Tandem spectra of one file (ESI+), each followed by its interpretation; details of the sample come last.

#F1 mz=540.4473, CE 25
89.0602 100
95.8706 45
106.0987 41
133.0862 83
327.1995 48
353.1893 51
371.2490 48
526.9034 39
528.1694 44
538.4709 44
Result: C28H62NO8+; most likely C28H58O8 as [M+NH4]+. No structure assigned. Elutes at 5.6 min.

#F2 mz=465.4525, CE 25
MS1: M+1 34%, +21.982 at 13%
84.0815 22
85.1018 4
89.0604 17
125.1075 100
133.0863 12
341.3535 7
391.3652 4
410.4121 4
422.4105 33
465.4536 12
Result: Fragments with one fitting formula: 133.0863 C6H13O3+, 125.1075 C7H13N2+, 89.0604 C4H9O2+, 84.0815 C5H10N+. Formula: undetermined. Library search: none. Elutes at 1.9 min.

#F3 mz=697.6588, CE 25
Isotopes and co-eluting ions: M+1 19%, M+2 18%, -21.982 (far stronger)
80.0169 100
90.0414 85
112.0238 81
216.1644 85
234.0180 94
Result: Composition C44H86N2NaO2+; not identified further. This ion alone may not settle the call. Elutes at 5.6 min.

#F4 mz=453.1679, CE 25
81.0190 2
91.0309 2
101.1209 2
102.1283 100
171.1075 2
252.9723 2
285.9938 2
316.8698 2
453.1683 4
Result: Ion formula probably C24H30KO6+. This ion alone may not settle the call. Some main peaks are unassigned, so the spectrum may be mixed. The spectrum may be mixed. Elutes at 6.4 min.

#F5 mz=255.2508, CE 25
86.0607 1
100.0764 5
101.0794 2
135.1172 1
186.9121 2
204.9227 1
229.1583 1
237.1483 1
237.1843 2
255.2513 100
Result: Ion formula probably C16H32NO+. The selected precursor is its M+1 isotope peak. Elutes at 1.2 min.

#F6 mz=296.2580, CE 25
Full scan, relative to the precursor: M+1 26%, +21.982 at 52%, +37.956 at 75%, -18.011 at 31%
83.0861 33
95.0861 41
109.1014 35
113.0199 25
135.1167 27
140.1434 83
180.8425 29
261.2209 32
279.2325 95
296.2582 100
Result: Ion formula probably C18H34NO2+. Confidence 0.71. Elutes at 1.3 min.
Peak assignments: 83.0861 C6H11+; 95.0861 C7H11+; 109.1014 C8H13+; 135.1167 C10H15+; 140.1434 C9H18N+; 279.2325 C18H31O2+ (NH3 lost); 296.2582 C18H34NO2+ precursor
Structure candidates for C18H33NO2 [M+H]+, most likely first: 17% 18-aminooctadeca-9,12-dienoic acid, NCCCCCC=CCC=CCCCCCCCC(=O)O; 83% something else

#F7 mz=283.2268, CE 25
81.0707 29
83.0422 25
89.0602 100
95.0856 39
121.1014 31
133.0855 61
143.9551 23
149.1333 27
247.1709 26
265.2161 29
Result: C17H31O3+; most likely C17H30O3 as [M+H]+. No structure assigned. Confidence 0.75. The spectrum may be mixed. Elutes at 4.1 min.
Peak assignments: 81.0707 C6H9+; 95.0856 C7H11+; 121.1014 C9H13+; 149.1333 C11H17+

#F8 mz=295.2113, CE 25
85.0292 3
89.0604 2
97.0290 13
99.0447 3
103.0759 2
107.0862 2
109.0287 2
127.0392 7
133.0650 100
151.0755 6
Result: Ranked ion formulas (unconfirmed): C14H31O6+ 0.92. Top candidate: [M+H]+ of C14H30O6. Assuming C14H31O6+: main product ions: 151.0755 C9H11O2+, 133.0650 C9H9O+, 127.0392 C6H7O3+, 97.0290 C5H5O2+. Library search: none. The spectrum may be mixed. Elutes at 0.9 min.

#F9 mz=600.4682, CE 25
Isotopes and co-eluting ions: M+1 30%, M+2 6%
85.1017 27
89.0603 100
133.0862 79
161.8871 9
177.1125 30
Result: [M+NH4]+ of C30H62O10; probably Polidocanol, CCCCCCCCCCCCOCCOCCOCCOCCOCCOCCOCCOCCOCCO or a near isomer. Confidence 0.71. Elutes at 1.5 min.
Peak assignments: 85.1017 C6H13+; 89.0603 C4H9O2+; 133.0862 C6H13O3+; 177.1125 C8H17O4+
Structure candidates for C30H62O10 [M+NH4]+, most likely first: 71% Polidocanol, CCCCCCCCCCCCOCCOCCOCCOCCOCCOCCOCCOCCOCCO; 9% CCCCCCOCCOCCOCCOCCOCCOCCOCCOCCOCCOCCCCCC; 20% something else

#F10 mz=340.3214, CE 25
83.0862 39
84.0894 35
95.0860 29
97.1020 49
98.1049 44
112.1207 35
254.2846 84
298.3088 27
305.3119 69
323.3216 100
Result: Ion formula probably C21H42NO2+. The spectrum may be mixed. Elutes at 5.6 min.

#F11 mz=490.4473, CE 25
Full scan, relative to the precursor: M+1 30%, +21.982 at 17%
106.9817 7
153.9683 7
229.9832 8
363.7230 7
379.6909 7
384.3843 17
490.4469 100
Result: Ion formula probably C28H60NO5+. A better scan would help confirm this. Elutes at 2.3 min.

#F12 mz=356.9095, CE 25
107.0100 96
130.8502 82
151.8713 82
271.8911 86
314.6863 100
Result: Reads as inorganic or metal-containing ion. Confidence 0.65. Elutes at 4.1 min.

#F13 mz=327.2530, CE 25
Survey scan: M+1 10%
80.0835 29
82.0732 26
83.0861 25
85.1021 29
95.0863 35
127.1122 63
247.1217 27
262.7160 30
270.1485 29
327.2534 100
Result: Ion formula probably C19H35O4+. Confidence 0.71. Elutes at 3.1 min.
Peak assignments: 83.0861 C6H11+; 85.1021 C6H13+; 95.0863 C7H11+; 127.1122 C8H15O+; 327.2534 C19H35O4+ precursor

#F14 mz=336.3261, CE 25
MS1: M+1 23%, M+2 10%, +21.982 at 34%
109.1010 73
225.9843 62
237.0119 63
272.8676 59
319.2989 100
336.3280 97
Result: Ion formula probably C22H42NO+. A better scan would help confirm this. Elutes at 4.2 min.

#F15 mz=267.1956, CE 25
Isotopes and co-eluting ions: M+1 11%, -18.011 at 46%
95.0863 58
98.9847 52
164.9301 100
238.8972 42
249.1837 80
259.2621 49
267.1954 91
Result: Ion formula probably C16H27O3+. A better scan would help confirm this. Elutes at 3.7 min.

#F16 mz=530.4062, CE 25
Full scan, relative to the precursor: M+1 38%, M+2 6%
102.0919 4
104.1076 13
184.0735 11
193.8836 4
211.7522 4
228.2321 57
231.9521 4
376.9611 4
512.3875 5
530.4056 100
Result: Fragments with one fitting formula: 104.1076 C5H14NO+, 102.0919 C5H12NO+. Formula: undetermined. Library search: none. Elutes at 2.8 min.

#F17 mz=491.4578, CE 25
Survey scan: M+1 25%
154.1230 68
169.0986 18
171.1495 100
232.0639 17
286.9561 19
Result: Fragments with one fitting formula: 154.1230 C9H16NO+. Ranked ion formulas (unconfirmed): C31H59N2O2+ 0.41. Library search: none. Elutes at 6.4 min.

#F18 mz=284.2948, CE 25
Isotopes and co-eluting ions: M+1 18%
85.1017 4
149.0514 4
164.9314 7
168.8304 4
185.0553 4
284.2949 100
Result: Composition C18H38NO+; not identified further. Elutes at 2.9 min.

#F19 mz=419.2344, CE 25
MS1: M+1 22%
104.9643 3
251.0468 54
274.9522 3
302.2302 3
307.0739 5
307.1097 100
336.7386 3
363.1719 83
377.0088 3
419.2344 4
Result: Composition C24H36O4P+; not identified further. Elutes at 6.6 min.

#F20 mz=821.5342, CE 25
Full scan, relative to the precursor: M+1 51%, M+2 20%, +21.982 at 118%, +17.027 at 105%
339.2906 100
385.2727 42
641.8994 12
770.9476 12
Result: C46H78O10P+; most likely C46H77O10P as [M+H]+. No structure assigned. Confidence 0.81. Elutes at 6.8 min.
Peak assignments: 339.2906 C21H39O3+; 385.2727 C18H42O6P+

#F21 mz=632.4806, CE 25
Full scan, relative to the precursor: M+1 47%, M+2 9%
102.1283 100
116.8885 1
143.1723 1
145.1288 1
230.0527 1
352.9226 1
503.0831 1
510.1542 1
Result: Fragments with one fitting formula: 102.1283 C6H16N+. Ranked ion formulas (unconfirmed): C38H67NO4P+ 0.23. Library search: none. Elutes at 6.5 min.

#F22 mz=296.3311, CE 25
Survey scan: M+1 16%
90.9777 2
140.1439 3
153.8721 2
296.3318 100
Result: Ion formula probably C20H42N+. May be an in-source fragment. Elutes at 2.0 min.

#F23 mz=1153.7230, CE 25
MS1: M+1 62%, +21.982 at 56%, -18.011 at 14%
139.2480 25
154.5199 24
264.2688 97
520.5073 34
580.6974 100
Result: Composition C57H105N2O21+; not identified further. A better scan would help confirm this. Some main peaks are unassigned, so the spectrum may be mixed. Elutes at 6.8 min.

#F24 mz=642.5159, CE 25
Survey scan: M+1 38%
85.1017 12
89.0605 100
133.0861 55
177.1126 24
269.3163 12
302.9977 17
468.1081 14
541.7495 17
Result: C33H72NO10+; most likely C33H68O10 as [M+NH4]+. No structure assigned. Confidence 0.83. Elutes at 3.0 min.
Peak assignments: 85.1017 C6H13+; 89.0605 C4H9O2+; 133.0861 C6H13O3+; 177.1126 C8H17O4+
Structure candidates for C33H68O10 [M+NH4]+, most likely first: 46% CCCCCCCCCCCCCCCOCCOCCOCCOCCOCCOCCOCCOCCOCCO; 3% CCCCCCCCCCCCCC(C)OCCOCCOCCOCCOCCOCCOCCOCCOCCO (in silico); 51% something else

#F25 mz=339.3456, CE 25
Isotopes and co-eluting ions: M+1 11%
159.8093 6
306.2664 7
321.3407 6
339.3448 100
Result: Composition C22H44NO+; not identified further. The selected precursor is its M+1 isotope peak. Elutes at 2.2 min.

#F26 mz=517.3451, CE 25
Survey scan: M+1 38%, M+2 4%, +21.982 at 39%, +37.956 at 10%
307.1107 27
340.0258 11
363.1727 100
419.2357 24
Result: Ion formula probably C31H50O4P+. Confidence 0.59. Elutes at 6.2 min.
Peak assignments: 307.1107 C16H20O4P+; 363.1727 C20H28O4P+; 419.2357 C24H36O4P+ (C7H14 lost)
Structure candidates for C31H49O4P [M+H]+, most likely first: 12% CC(C)OP(=O)(Oc1ccc(C(C)(C)C)cc1C(C)(C)C)Oc1ccc(C(C)(C)C)cc1C(C)(C)C (in silico); 88% something else

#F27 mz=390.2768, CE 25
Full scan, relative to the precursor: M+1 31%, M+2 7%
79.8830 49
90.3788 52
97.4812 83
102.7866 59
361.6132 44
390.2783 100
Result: Composition C22H41KNO2+; not identified further. This ion alone may not settle the call. Some main peaks are unassigned, so the spectrum may be mixed. Elutes at 2.0 min.

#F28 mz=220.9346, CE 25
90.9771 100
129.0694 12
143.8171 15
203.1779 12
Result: Reads as inorganic or metal-containing ion. Confidence 0.65. The spectrum may be mixed. Elutes at 3.0 min.

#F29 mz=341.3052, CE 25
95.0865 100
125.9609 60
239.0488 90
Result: Ion formula probably C21H41O3+. The spectrum may be mixed. Elutes at 5.9 min.

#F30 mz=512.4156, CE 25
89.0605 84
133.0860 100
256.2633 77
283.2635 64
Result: [M+NH4]+ of C26H54O8; a weak lead is Dodecylheptaglycol, CCCCCCCCCCCCOCCOCCOCCOCCOCCOCCOCCO or something close to it. Confidence 0.52. Elutes at 6.5 min.
Peak assignments: 89.0605 C4H9O2+; 133.0860 C6H13O3+
Structure candidates for C26H54O8 [M+NH4]+, most likely first: 43% Dodecylheptaglycol, CCCCCCCCCCCCOCCOCCOCCOCCOCCOCCOCCO; 57% something else

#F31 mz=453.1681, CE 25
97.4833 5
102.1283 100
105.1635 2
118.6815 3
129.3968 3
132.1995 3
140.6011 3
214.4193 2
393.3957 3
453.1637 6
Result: Ion formula probably C24H30KO6+. This ion alone may not settle the call. Some main peaks are unassigned, so the spectrum may be mixed. The spectrum may be mixed. Elutes at 3.7 min.

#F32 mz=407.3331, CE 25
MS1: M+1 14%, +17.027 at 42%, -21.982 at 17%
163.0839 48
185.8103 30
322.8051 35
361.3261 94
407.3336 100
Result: Ion formula probably C23H45NNaO3+. The selected precursor is its M+1 isotope peak. Elutes at 4.6 min.

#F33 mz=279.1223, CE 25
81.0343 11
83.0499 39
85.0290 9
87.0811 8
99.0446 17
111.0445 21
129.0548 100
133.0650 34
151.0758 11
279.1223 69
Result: Precursor loses C6H10O4 to 133.0650. Ranked ion formulas (unconfirmed): C15H19O5+ 0.58. Top candidate: [M+H]+ of C15H18O5. Assuming C15H19O5+: peaks explained: 151.0758 C9H11O2+, 133.0650 C9H9O+, 129.0548 C6H9O3+, 111.0445 C6H7O2+, 99.0446 C5H7O2+, 87.0811 C5H11O+, 85.0290 C4H5O2+, 83.0499 C5H7O+, 81.0343 C5H5O+. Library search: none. Elutes at 1.0 min.

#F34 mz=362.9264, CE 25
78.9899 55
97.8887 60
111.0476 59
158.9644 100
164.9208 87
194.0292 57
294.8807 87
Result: Reads as inorganic or metal-containing ion. Confidence 0.65. Elutes at 5.9 min.

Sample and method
Source: Homo sapiens
Acquired on: Thermo Q Exactive Orbitrap
Sample metadata: a blank or control run
Method: positive ion mode
Strain: RCC4
Medium: DMEM with 10% fetal bovine serum
Material: renal cancer cells
Genotype: control shRNA (shNC)
Extract: methanol-chloroform lipid extraction
Data set: Targeted Lipidomic Profiling of STBD1 Knockdown in Clear Cell Renal Carcinoma Cells
